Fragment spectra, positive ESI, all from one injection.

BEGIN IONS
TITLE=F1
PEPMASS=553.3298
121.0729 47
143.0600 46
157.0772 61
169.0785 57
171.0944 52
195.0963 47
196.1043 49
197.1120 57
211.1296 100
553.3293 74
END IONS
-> Fragments with one fitting formula: 143.0600 C9H7N2+. Observed at 411 s.

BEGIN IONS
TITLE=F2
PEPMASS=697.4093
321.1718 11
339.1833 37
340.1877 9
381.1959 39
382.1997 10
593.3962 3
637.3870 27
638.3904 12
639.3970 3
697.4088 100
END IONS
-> Best ion formula, uncertain: C42H58NaO7+. This ion alone may not settle the call. Observed at 413 s.

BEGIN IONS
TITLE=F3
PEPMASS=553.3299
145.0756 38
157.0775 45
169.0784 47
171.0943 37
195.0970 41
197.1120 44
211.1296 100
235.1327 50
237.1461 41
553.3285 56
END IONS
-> Fragments with one fitting formula: 145.0756 C9H9N2+. Observed at 413 s.

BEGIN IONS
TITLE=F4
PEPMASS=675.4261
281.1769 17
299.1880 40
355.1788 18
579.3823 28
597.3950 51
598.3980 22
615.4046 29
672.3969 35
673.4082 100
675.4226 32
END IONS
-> Best ion formula, uncertain: C42H59O7+. This scan alone may not settle the call. Observed at 414 s.

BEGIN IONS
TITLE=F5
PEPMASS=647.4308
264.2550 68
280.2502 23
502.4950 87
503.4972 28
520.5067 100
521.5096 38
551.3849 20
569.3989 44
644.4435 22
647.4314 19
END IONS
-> No confident match or formula. Observed at 414 s.

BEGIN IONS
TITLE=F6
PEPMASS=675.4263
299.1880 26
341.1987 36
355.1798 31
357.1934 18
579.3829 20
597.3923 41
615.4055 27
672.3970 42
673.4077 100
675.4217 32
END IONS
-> Best ion formula, uncertain: C42H59O7+. This scan alone may not settle the call. Observed at 415 s.

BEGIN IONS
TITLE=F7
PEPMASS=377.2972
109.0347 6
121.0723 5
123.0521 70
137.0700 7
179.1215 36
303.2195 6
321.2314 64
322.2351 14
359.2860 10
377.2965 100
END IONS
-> Neutral losses: H2O to 359.2860. Observed at 419 s.

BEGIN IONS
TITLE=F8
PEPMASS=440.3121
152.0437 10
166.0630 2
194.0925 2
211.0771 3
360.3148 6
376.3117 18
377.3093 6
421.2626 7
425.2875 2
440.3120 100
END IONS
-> No annotation. Observed at 420 s.

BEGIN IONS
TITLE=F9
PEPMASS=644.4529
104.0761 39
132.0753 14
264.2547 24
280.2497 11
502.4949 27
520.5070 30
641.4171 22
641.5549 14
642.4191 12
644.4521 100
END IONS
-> No confident match or formula. Observed at 420 s.

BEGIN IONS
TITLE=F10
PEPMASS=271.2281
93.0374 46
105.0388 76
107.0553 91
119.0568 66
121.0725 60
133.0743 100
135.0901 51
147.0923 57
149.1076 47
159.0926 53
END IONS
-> Not annotated. Observed at 421 s.

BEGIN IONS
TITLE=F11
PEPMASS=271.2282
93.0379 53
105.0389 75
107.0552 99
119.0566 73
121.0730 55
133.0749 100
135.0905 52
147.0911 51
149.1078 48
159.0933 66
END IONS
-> No annotation. Observed at 423 s.

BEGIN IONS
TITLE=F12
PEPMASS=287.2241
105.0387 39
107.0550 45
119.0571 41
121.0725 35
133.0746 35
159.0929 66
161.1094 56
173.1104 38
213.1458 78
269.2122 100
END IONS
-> Neutral losses: H2O to 269.2122. Observed at 423 s.

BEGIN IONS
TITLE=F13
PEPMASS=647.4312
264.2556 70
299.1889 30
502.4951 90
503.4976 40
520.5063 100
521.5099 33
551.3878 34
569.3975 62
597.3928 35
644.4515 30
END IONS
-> Not annotated. Observed at 424 s.

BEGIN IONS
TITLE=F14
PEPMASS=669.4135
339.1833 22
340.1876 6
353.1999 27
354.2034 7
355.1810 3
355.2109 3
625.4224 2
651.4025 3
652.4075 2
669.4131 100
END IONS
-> Neutral losses: H2O to 651.4025. Candidate ion formulas, none certain: C38H57N2O8+ 0.46. Observed at 424 s.

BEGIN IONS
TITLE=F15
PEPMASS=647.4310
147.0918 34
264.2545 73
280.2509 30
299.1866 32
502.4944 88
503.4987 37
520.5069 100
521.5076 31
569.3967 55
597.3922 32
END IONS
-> Unknown. Observed at 425 s.

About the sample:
Source: Sarcophyton glaucum
Instrument: maXis
Latitude and longitude as deposited: 7.27 N, 134.53 E
Genotype: clade F
Material: soft coral tissue, dried
Extract: dichloromethane-methanol (1:1)
Method: C18 reverse phase, ESI positive, maXis
Study: Sarcophyton coral samples from Palau
Keywords: coral
MassIVE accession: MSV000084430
